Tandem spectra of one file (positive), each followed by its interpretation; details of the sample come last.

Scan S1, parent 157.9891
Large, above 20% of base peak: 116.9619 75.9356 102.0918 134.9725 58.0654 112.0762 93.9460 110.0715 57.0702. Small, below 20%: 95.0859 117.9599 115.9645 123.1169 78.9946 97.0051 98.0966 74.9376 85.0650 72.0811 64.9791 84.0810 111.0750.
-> No annotation. The spectrum may be mixed. Retention 11.9 min. CE 40.

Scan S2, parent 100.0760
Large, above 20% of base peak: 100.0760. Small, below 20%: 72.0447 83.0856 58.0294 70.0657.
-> Mass differences fit C2H4 to 72.0447, CH2O to 70.0657, C3H6 to 58.0294. C5H10NO+; most likely C5H9NO as [M+H]+. No structure assigned. Retention 12.0 min. CE 40.
Ranked candidates for C5H9NO [M+H]+: Butyl isocyanate, CCCCN=C=O (0.34) | 1-(oxiran-2-yl)azetidine, C1CN(C2CO2)C1 (0.07) | not listed (0.59)

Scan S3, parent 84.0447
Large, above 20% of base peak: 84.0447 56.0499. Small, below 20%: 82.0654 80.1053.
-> Mass differences fit CO to 56.0499. C4H6NO+; most likely C4H5NO as [M+H]+. No structure assigned. Retention 12.0 min. CE 40.

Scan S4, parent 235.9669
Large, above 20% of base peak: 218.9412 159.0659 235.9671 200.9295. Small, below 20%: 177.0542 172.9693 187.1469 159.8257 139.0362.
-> Reads as inorganic or metal-containing ion. Retention 12.0 min. CE 40.

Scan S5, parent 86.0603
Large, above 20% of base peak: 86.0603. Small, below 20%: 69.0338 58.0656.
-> Mass differences fit NH3 to 69.0338, CO to 58.0656. Fragment formulas: 69.0338 C4H5O+, 58.0656 C3H8N+. C4H8NO+; most likely C4H7NO as [M+H]+. No structure assigned. Retention 12.0 min. CE 40.
Ranked candidates for C4H7NO [M+H]+: 2-Pyrrolidinone, OC1=NCCC1 (0.17) | Methacrylamide, C=C(C)C(N)=O (0.06) | not listed (0.77)

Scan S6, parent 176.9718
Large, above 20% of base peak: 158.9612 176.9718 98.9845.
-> Mass differences fit H2O to 158.9612. Tentatively Medronic acid, O=P(O)(O)CP(=O)(O)O (CH6O6P2, [M+H]+). Likely class: Organic phosphonic acids and derivatives. Retention 12.0 min. CE 40.
Ranked candidates for CH6O6P2 [M+H]+: Medronic acid, O=P(O)(O)CP(=O)(O)O (0.54) | not listed (0.46)

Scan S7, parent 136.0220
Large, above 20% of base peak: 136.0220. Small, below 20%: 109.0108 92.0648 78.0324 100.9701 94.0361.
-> Mass differences fit HCN to 109.0108. Composition C7H6NS+; not identified further. Retention 12.0 min. CE 40.

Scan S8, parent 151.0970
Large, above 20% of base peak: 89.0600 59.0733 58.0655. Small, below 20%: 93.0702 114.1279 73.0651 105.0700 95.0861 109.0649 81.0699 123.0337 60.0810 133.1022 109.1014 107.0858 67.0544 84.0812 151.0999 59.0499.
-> [M+H]+ of C6H14O4, probably Triethylene glycol, OCCOCCOCCO. Retention 12.0 min. CE 40.
Ranked candidates for C6H14O4 [M+H]+: Triethylene glycol, OCCOCCOCCO (0.78) | not listed (0.22)

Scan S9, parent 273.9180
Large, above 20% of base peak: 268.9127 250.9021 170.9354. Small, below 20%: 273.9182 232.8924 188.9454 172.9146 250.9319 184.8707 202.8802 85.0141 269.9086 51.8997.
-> Reads as inorganic or metal-containing ion. Retention 12.1 min. CE 40.

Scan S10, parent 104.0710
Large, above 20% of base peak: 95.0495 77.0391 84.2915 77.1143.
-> Tentative composition C4H10NO2+. A better scan would help confirm this. Some main peaks are unassigned, so the spectrum may be mixed. Retention 12.1 min. CE 40.

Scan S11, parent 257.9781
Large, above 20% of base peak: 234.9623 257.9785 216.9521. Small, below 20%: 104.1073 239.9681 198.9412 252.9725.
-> Reads as inorganic or metal-containing ion. Retention 12.1 min. CE 40.

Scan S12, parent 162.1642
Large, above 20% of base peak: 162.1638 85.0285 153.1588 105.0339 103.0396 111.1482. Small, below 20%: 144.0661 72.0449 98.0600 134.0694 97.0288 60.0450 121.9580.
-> No annotation. Retention 12.1 min. CE 40.

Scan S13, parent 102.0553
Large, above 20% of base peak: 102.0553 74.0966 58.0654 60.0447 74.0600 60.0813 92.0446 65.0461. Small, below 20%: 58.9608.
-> Mass differences fit CO to 74.0600, C2H2O to 60.0447, CO2 to 58.0654. Composition C4H8NO2+; not identified further. The spectrum may be mixed. Retention 12.1 min. CE 40.

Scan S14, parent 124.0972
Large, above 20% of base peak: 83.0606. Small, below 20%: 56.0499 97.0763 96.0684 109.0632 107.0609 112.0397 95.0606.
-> Not annotated. The spectrum may be mixed. Retention 12.1 min. CE 40.

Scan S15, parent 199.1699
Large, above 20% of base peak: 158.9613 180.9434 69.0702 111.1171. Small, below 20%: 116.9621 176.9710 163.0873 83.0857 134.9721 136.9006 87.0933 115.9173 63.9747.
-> Composition C12H23O2+; not identified further. May be an in-source fragment. The spectrum may be mixed. Retention 12.2 min. CE 40.

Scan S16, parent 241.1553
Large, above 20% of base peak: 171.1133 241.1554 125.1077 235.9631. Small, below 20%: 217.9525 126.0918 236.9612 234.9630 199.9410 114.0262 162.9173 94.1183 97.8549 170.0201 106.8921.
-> Tentative composition C12H21N2O3+. Retention 12.2 min. CE 40.

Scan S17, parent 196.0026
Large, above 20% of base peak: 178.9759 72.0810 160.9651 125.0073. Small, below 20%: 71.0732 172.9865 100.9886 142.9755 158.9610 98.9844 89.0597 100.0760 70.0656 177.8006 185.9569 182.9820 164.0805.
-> Reads as inorganic or metal-containing ion. Retention 12.3 min. CE 40.

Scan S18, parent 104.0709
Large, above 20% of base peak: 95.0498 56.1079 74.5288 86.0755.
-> Composition C4H10NO2+; not identified further. A better scan would help confirm this. Some main peaks are unassigned, so the spectrum may be mixed. Retention 12.3 min. CE 40.

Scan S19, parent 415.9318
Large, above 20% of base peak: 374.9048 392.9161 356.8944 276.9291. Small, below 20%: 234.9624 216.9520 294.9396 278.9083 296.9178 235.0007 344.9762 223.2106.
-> Reads as inorganic or metal-containing ion. Retention 12.3 min. CE 40.

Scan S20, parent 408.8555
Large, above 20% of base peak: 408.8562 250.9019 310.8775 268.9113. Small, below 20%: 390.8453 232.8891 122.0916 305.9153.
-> Reads as inorganic or metal-containing ion. Retention 12.4 min. CE 40.

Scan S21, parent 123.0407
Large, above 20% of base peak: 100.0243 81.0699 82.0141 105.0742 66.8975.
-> Reads as magnesium adduct ion (MgC4H7N2O+). A better scan would help confirm this. Retention 12.4 min. CE 40.

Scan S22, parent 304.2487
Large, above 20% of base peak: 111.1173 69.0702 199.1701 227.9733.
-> Tentatively 2,2,4-Trimethyl-1,3-pentadienol diisobutyrate, CC(C)C(=O)OCC(C)(C)C(OC(=O)C(C)C)C(C)C (C16H30O4, [M+NH4]+). Retention 12.4 min. CE 40.
Ranked candidates for C16H30O4 [M+NH4]+: 2,2,4-Trimethyl-1,3-pentadienol diisobutyrate, CC(C)C(=O)OCC(C)(C)C(OC(=O)C(C)C)C(C)C (0.55) | (3-butanoyloxy-2,2,4-trimethylpentyl) butanoate, CCCC(=O)OCC(C)(C)C(OC(=O)CCC)C(C)C (0.11) | 2,4,4-trimethylpentane-1,3-diyl bis(2-methylpropanoate), CC(C)C(=O)OCC(C)C(OC(=O)C(C)C)C(C)(C)C (0.08) | not listed (0.26)

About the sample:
Acquired on: Thermo Q Exactive HF-X Orbitrap
Study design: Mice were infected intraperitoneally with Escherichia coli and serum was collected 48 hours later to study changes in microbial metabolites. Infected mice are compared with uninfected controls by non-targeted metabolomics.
Sample: method: positive ion data-dependent MS/MS; run type: pooled QC; material: Blood (serum); chromatography: HILIC; SeQuant ZIC- pHILIC (150 x 2.1mm,5um)
Data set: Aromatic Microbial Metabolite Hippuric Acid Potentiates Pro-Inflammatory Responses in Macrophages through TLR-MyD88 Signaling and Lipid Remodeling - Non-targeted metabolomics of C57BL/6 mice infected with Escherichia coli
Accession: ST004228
